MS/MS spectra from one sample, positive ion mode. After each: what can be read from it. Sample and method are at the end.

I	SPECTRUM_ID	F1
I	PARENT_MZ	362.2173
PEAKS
| 84.081 | 25 | C5H10N+
| 85.028 | 55 | C4H5O2+
| 86.098 | 21 |
| 95.086 | 77 | C7H11+
| 109.102 | 29 | C8H13+
| 110.073 | 31 |
| 120.081 | 52 | C8H10N+
| 129.103 | 17 |
| 130.088 | 14 |
| 136.077 | 30 |
| 137.097 | 79 | C9H13O+
| 138.097 | 20 |
| 139.075 | 58 | C8H11O2+
| 144.101 | 19 | C7H14NO2+
| 146.059 | 14 | C9H8NO+
| 155.107 | 25 | C9H15O2+
| 158.091 | 14 |
| 165.090 | 98 | C10H13O2+
| 183.103 | 22 | C13H13N+•
| 229.108 | 16 | C11H17O5+
| 239.126 | 84 |
| 362.216 | 100 | C17H32NO7+ (precursor)
//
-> Probably CAR 10:1;O3, C17H31NO7, as [M+H]+. Retention time: 170 s.

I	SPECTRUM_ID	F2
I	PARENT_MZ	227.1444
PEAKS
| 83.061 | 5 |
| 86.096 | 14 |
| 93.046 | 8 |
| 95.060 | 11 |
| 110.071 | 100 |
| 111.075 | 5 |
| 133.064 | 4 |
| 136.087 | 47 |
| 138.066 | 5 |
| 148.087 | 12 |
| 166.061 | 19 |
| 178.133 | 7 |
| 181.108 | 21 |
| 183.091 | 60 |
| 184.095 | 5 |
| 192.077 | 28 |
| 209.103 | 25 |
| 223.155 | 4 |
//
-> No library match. No confident formula. Retention time: 171 s.

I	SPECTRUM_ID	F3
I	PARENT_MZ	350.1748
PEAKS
| 72.081 | 12 | C4H10N+
| 84.082 | 15 |
| 86.097 | 25 | C5H12N+
| 87.055 | 15 | C3H7N2O+
| 110.071 | 32 | C5H8N3+
| 120.081 | 98 | C8H10N+
| 121.082 | 11 |
| 129.102 | 11 | C6H13N2O+
| 130.086 | 19 | C6H12NO2+
| 136.075 | 22 | C8H10NO+
| 143.081 | 100 | C6H11N2O2+
| 146.097 | 13 | C10H12N+
| 149.061 | 14 |
| 150.057 | 12 | C5H12NO2S+
| 155.119 | 12 | C8H15N2O+
| 173.127 | 12 | C8H17N2O2+
| 175.117 | 11 |
| 191.084 | 15 | C7H15N2O2S+
| 191.117 | 11 | C11H15N2O+
| 207.112 | 14 | C11H15N2O2+
| 207.146 | 12 |
| 223.092 | 11 |
//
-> C14H28N3O5S+; most likely C14H27N3O5S as [M+H]+. No structure assigned. This scan alone may not settle the call. Retention time: 176 s.
Candidates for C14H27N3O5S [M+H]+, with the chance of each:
Ser-Leu-Met, CSCCC(NC(=O)C(CC(C)C)NC(=O)C(N)CO)C(=O)O, p=7%
Leu-Ser-Met, CSCCC(NC(=O)C(CO)NC(=O)C(N)CC(C)C)C(=O)O, p=3%
Ser-Ile-Met, CCC(C)C(NC(=O)C(N)CO)C(=O)NC(CCSC)C(=O)O, p=3%
Ile-Ser-Met, CCC(C)C(N)C(=O)NC(CO)C(=O)NC(CCSC)C(=O)O, p=3%
something else, p=84%

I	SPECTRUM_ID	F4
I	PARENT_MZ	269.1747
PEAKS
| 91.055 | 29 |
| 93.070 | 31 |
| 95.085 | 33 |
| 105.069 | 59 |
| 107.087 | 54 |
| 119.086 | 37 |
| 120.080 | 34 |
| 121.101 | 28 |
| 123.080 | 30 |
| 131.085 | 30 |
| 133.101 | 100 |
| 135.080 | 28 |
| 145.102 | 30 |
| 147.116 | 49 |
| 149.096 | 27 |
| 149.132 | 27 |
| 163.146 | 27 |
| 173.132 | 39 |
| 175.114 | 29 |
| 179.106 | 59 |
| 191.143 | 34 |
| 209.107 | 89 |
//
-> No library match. No confident formula. Low-mass fragments fit 149.132 C11H17+, 149.096 C10H13O+, 147.116 C11H15+, 133.101 C10H13+, 121.101 C9H13+, 120.080 C8H10N+, 119.086 C9H11+, 107.087 C8H11+, 95.085 C7H11+, 93.070 C7H9+, 91.055 C7H7+. Retention time: 177 s.

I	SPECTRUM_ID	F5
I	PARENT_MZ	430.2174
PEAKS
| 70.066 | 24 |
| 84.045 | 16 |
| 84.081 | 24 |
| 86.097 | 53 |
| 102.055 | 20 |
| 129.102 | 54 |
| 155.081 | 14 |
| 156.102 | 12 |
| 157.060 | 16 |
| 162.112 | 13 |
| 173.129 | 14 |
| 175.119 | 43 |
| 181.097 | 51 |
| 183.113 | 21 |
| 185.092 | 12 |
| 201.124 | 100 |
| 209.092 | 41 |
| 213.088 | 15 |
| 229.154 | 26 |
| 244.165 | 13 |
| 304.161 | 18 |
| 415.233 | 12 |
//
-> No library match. Candidate ion formulas, none certain: C19H32N3O8+ (97% of fragment height). Low-mass fragments fit 157.060 C6H9N2O3+, 156.102 C8H14NO2+, 102.055 C4H8NO2+, 86.097 C5H12N+, 84.081 C5H10N+, 84.045 C4H6NO+, 70.066 C4H8N+. Retention time: 178 s.

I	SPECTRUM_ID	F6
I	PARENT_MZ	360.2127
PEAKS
| 72.080 | 42 | C4H10N+
| 84.082 | 21 | C5H10N+
| 86.096 | 100 | C5H12N+
| 102.055 | 42 | C4H8NO2+
| 110.071 | 32 | C5H8N3+
| 120.081 | 39 | C8H10N+
| 129.066 | 19 | C5H9N2O2+
| 129.103 | 17 | C6H13N2O+
| 132.102 | 46 | C6H14NO2+
| 136.076 | 24 | C8H10NO+
| 143.119 | 55 | C7H15N2O+
| 185.096 | 17 | C13H13O+
| 189.102 | 55 | C11H13N2O+
| 197.127 | 40 |
| 201.123 | 51 | C9H17N2O3+
| 216.122 | 19 | C10H18NO4+
| 226.110 | 18 | C14H14N2O+•
| 229.119 | 23 | C10H17N2O4+
| 243.134 | 38 | C11H19N2O4+
| 273.161 | 24 |
| 316.202 | 45 |
| 318.182 | 21 |
//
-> Ion formula probably C16H30N3O6+. Retention time: 179 s.
Candidates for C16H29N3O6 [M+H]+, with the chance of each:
Glu-Val-Leu, CC(C)CC(NC(=O)C(NC(=O)C(N)CCC(=O)O)C(C)C)C(=O)O, p=15%
Glu-Ile-Val, CCC(C)C(NC(=O)C(N)CCC(=O)O)C(=O)NC(C(=O)O)C(C)C, p=7%
Val-Glu-Leu, CC(C)CC(NC(=O)C(CCC(=O)O)NC(=O)C(N)C(C)C)C(=O)O, p=5%
Ile-Glu-Val, CCC(C)C(N)C(=O)NC(CCC(=O)O)C(=O)NC(C(=O)O)C(C)C, p=4%
something else, p=69%

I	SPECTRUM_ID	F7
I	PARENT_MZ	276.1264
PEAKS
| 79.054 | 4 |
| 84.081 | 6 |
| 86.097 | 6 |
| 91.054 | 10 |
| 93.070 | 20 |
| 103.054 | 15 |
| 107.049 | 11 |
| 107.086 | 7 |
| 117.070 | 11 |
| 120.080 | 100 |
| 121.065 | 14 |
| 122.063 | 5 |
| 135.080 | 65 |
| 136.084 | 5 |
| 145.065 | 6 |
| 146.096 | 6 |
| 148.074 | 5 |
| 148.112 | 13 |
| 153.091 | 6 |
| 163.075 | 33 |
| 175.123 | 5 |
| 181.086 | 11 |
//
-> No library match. Candidate ion formulas, none certain: C12H22NO4S+ (94% of fragment height). Top candidate: [M+H]+ of C12H21NO4S. Under C12H22NO4S+: peaks explained: 181.086 C10H13O3+, 163.075 C10H11O2+, 153.091 C9H13O2+, 148.112 C10H14N+, 148.074 C9H10NO+, 146.096 C10H12N+, 145.065 C10H9O+, 135.080 C9H11O+, 122.063 C4H12NOS+, 121.065 C8H9O+, 120.080 C8H10N+, 117.070 C9H9+, 107.086 C8H11+, 107.049 C7H7O+, 103.054 C8H7+, 93.070 C7H9+, 91.054 C7H7+, 86.097 C5H12N+, 84.081 C5H10N+, 79.054 C6H7+. Retention time: 180 s.

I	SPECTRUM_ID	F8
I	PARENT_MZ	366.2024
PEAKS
| 70.067 | 5 |
| 72.082 | 5 |
| 84.080 | 8 | C5H10N+
| 86.097 | 11 | C5H12N+
| 91.054 | 9 | C7H7+
| 101.072 | 11 | C4H9N2O+
| 110.072 | 13 | C5H8N3+
| 112.112 | 5 | C7H14N+
| 120.082 | 14 | C8H10N+
| 128.107 | 23 | C7H14NO+
| 129.101 | 15 | C6H13N2O+
| 136.075 | 100 | C8H10NO+
| 137.079 | 9 |
| 149.074 | 13 |
| 158.086 | 7 |
| 166.087 | 6 | C9H12NO2+
| 173.128 | 98 | C8H17N2O2+
| 174.131 | 8 |
| 177.056 | 9 |
| 207.113 | 15 | C11H15N2O2+
| 235.110 | 5 |
| 364.221 | 5 |
//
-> C18H28N3O5+; most likely C18H27N3O5 as [M+H]+. No structure assigned. Retention time: 180 s.
Candidates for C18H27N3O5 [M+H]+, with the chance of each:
Ala-Tyr-Leu, CC(C)CC(NC(=O)C(Cc1ccc(O)cc1)NC(=O)C(C)N)C(=O)O, p=5%
Ala-Tyr-Ile, CCC(C)C(NC(=O)C(Cc1ccc(O)cc1)NC(=O)C(C)N)C(=O)O, p=4%
Tyr-Ala-Leu, CC(C)CC(NC(=O)C(C)NC(=O)C(N)Cc1ccc(O)cc1)C(=O)O, p=4%
something else, p=87%

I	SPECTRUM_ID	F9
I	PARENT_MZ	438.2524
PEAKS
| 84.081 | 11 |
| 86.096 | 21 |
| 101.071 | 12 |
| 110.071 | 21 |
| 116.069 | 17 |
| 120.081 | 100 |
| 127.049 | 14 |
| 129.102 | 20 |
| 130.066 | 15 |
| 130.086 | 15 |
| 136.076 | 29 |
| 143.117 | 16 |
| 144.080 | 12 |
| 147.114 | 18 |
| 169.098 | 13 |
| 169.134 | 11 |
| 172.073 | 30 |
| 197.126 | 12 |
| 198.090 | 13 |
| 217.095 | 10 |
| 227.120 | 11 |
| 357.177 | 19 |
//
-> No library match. No confident formula. Low-mass fragments fit 169.134 C9H17N2O+, 130.066 C9H8N+, 120.081 C8H10N+, 101.071 C4H9N2O+, 86.096 C5H12N+, 84.081 C5H10N+. Retention time: 181 s.

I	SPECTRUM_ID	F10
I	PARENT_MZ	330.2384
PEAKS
| 72.082 | 30 | C4H10N+
| 84.044 | 16 | C4H6NO+
| 84.082 | 24 | C5H10N+
| 86.096 | 100 | C5H12N+
| 110.070 | 35 | C5H8N3+
| 120.082 | 22 |
| 123.044 | 19 | C7H7O2+
| 130.065 | 25 | C9H8N+
| 130.086 | 12 | C6H12NO2+
| 144.081 | 67 | C10H10N+
| 148.110 | 11 |
| 151.050 | 37 | C7H7N2O2+
| 157.074 | 13 |
| 170.059 | 11 | C11H8NO+
| 173.129 | 11 | C8H17N2O2+
| 185.163 | 51 | C10H21N2O+
| 201.124 | 23 | C9H17N2O3+
| 208.085 | 12 |
| 208.112 | 13 |
| 231.171 | 20 | C11H23N2O3+
| 268.129 | 58 |
| 328.176 | 15 |
//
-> Ion formula probably C16H32N3O4+. Retention time: 181 s.
Candidates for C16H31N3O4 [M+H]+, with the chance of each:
Leu-Val-Val, CC(C)CC(N)C(=O)NC(C(=O)NC(C(=O)O)C(C)C)C(C)C, p=10%
Ile-Val-Val, CCC(C)C(N)C(=O)NC(C(=O)NC(C(=O)O)C(C)C)C(C)C, p=5%
Val-Val-Ile, CCC(C)C(NC(=O)C(NC(=O)C(N)C(C)C)C(C)C)C(=O)O, p=4%
Val-Ile-Val, CCC(C)C(NC(=O)C(N)C(C)C)C(=O)NC(C(=O)O)C(C)C, p=4%
something else, p=77%

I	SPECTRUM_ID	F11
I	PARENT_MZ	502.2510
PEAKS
| 70.066 | 23 | C4H8N+
| 86.096 | 51 | C5H12N+
| 88.040 | 18 | C3H6NO2+
| 112.112 | 22 | C7H14N+
| 129.102 | 32 | C6H13N2O+
| 130.086 | 35 | C6H12NO2+
| 147.113 | 68 | C6H15N2O2+
| 157.061 | 17 | C6H9N2O3+
| 173.128 | 18 | C8H17N2O2+
| 181.097 | 63 | C9H13N2O2+
| 201.123 | 100 | C9H17N2O3+
| 206.119 | 29 | C12H16NO2+
| 209.092 | 92 | C10H13N2O3+
| 213.087 | 21 | C9H13N2O4+
| 229.117 | 22 | C10H17N2O4+
| 260.196 | 61 | C12H26N3O3+
| 272.088 | 33 | C10H14N3O6+
| 290.098 | 46 | C10H16N3O7+
| 324.119 | 35 | C14H18N3O6+
| 462.255 | 23 |
| 499.327 | 32 |
| 500.333 | 17 |
//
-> Ion formula probably C21H36N5O9+. This spectrum alone may not be enough to confirm it. Retention time: 181 s.

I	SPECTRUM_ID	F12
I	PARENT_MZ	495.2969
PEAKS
| 84.081 | 3 | C5H10N+
| 100.076 | 4 | C5H10NO+
| 112.112 | 8 | C7H14N+
| 129.139 | 5 | C7H17N2+
| 155.118 | 12 | C8H15N2O+
| 213.091 | 3 | C14H13O2+
| 225.091 | 10 | C15H13O2+
| 229.202 | 3 | C11H25N4O+
| 253.086 | 4 | C16H13O3+
| 271.097 | 4 |
| 324.160 | 3 | C20H22NO3+
| 350.176 | 6 | C22H24NO3+
| 368.188 | 2 |
| 421.213 | 12 | C25H29N2O4+
| 422.216 | 4 |
| 452.255 | 10 | C26H34N3O4+
| 453.258 | 3 |
| 466.270 | 30 | C27H36N3O4+
| 467.273 | 10 |
| 478.271 | 15 | C28H36N3O4+
| 479.274 | 5 |
| 495.297 | 100 | C28H39N4O4+ (precursor)
//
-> C28H39N4O4+; most likely C28H38N4O4 as [M+H]+. No structure assigned. Class: Macrolactams. Retention time: 183 s.
Candidates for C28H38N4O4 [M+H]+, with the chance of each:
O=C1CC2NCCCNCCCCN(CCCN1)C(=O)CCc1ccc(O)c(c1)Oc1ccc2cc1 (in silico), p=17%
something else, p=83%

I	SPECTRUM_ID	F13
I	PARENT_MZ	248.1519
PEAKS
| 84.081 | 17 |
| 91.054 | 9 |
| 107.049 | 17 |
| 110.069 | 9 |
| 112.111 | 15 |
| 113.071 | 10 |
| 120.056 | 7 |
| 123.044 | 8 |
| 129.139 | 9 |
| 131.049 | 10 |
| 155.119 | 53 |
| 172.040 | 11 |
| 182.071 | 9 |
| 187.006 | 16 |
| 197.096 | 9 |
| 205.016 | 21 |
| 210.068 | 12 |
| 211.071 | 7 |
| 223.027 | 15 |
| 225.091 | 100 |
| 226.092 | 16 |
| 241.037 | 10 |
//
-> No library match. No confident formula. Low-mass fragments fit 155.119 C8H15N2O+, 129.139 C7H17N2+, 113.071 C5H9N2O+, 112.111 C7H14N+, 84.081 C5H10N+. Retention time: 186 s.

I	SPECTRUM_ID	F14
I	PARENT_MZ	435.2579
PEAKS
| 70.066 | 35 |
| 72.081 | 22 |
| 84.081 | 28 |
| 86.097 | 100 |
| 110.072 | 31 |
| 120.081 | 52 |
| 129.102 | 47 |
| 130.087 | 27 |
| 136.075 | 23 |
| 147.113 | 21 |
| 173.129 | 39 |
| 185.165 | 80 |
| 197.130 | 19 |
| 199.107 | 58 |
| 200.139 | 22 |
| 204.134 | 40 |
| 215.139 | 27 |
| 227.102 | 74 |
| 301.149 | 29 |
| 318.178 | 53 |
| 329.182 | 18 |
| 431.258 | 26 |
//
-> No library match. No confident formula. Low-mass fragments fit 130.087 C6H12NO2+, 120.081 C8H10N+, 86.097 C5H12N+, 84.081 C5H10N+, 72.081 C4H10N+, 70.066 C4H8N+. Retention time: 186 s.

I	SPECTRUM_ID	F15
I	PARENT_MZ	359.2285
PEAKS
| 70.065 | 7 | C4H8N+
| 84.081 | 6 | C5H10N+
| 86.097 | 62 | C5H12N+
| 87.056 | 7 | C3H7N2O+
| 98.024 | 10 | C4H4NO2+
| 110.022 | 5 |
| 110.071 | 9 | C5H8N3+
| 113.108 | 7 | C6H13N2+
| 120.082 | 10 | C8H10N+
| 129.102 | 6 | C6H13N2O+
| 132.102 | 9 | C6H14NO2+
| 138.091 | 9 | C8H12NO+
| 141.102 | 46 | C7H13N2O+
| 155.118 | 77 | C8H15N2O+
| 156.121 | 9 |
| 166.086 | 7 | C9H12NO2+
| 171.112 | 5 | C8H15N2O2+
| 183.113 | 35 | C9H15N2O2+
| 200.139 | 100 | C9H18N3O2+
| 201.142 | 10 |
| 229.154 | 12 | C11H21N2O3+
| 325.176 | 7 |
//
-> C16H31N4O5+; most likely C16H30N4O5 as [M+H]+. No structure assigned. Class: Polypeptides. Retention time: 188 s.
Candidates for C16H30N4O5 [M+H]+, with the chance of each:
Asn-Leu-Leu, CC(C)CC(NC(=O)C(CC(C)C)NC(=O)C(N)CC(N)=O)C(=O)O, p=30%
something else, p=70%

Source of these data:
Sample origin: Mus musculus
Mass spectrometer: maXis
Preparation in this study: Fecal samples extracted with methanol; C18 reversed-phase UHPLC, Bruker maXis Impact, positive polarity LC-MS/MS.
Run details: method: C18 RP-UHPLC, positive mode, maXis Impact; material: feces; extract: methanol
Title: SEED Mouse Fecal
Tags: mouse, fecal, SEED
